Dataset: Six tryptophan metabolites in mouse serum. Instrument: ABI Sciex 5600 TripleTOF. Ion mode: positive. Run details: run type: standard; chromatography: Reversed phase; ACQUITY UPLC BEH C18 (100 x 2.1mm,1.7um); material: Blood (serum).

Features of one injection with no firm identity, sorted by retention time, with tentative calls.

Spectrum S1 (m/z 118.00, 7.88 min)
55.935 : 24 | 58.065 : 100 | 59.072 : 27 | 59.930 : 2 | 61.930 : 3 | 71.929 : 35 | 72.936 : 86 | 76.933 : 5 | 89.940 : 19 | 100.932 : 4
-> Reads as inorganic or metal-containing ion.

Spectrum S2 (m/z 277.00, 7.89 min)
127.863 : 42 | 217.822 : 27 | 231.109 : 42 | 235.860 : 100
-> Reads as inorganic or metal-containing ion. This scan alone may not settle the call.

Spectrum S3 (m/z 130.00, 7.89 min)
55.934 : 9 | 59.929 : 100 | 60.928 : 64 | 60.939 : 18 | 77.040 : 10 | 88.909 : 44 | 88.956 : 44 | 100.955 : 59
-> Reads as inorganic or metal-containing ion.

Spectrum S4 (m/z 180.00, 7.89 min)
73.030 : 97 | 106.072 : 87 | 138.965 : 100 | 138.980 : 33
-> Reads as inorganic or metal-containing ion. This scan alone may not settle the call.

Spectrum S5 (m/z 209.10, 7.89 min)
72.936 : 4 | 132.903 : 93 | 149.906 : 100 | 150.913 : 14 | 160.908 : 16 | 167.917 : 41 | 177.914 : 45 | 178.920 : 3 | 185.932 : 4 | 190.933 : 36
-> Reads as inorganic or metal-containing ion.

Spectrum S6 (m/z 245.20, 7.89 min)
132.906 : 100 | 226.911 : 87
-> Reads as inorganic or metal-containing ion. This scan alone may not settle the call.

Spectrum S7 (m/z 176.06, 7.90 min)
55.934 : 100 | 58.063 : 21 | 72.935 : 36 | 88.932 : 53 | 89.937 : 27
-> Reads as inorganic or metal-containing ion. This scan alone may not settle the call.

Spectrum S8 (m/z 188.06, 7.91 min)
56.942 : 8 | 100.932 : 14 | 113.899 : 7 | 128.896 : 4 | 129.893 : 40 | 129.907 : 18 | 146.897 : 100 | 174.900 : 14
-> Reads as inorganic or metal-containing ion.
